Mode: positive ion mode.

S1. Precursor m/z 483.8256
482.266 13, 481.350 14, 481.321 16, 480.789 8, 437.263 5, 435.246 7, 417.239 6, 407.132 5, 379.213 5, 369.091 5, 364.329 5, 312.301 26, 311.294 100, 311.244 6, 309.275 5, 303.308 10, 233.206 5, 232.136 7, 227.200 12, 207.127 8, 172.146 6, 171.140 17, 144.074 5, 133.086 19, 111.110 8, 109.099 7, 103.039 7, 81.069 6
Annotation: By mass alone: 103.039 C4H7O3+, 81.069 C6H9+. Elutes at 7.9 min.

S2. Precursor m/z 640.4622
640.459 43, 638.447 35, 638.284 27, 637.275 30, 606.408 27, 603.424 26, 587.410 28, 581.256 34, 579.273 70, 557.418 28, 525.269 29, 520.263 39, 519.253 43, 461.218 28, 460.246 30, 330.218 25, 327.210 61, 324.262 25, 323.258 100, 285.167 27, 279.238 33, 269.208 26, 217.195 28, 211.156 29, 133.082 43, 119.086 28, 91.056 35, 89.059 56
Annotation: Best ion formula, uncertain: C32H66NO11+. This spectrum alone may not be enough to confirm it. Elutes at 5.3 min.

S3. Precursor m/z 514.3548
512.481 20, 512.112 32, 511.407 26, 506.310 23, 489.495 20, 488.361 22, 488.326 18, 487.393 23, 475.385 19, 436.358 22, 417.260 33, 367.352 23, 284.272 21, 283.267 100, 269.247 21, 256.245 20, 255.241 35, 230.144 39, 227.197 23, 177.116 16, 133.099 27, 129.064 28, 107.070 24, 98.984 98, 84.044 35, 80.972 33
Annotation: By mass alone: 107.070 C4H11O3+, 84.044 C4H6NO+. Possible markers: 84.044 (glutamate or glutamine fragment). Elutes at 9.2 min.

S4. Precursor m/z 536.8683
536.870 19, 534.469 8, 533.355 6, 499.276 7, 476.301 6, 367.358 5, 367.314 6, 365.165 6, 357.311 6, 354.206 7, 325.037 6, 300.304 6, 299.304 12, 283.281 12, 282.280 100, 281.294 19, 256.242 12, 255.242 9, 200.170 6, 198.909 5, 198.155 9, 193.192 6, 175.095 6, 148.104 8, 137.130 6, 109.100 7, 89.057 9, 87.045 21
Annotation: By mass alone: 109.100 C8H13+, 87.045 C4H7O2+. Elutes at 9.2 min.

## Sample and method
Source: Homo sapiens
MS platform: maXis
Preparation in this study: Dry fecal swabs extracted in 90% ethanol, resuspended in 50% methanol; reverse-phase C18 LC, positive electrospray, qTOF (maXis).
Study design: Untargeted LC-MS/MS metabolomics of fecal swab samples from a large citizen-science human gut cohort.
Material: feces
Extract: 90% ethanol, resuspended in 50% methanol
Title: AmericanGut3K dataset
Tags: Fecal
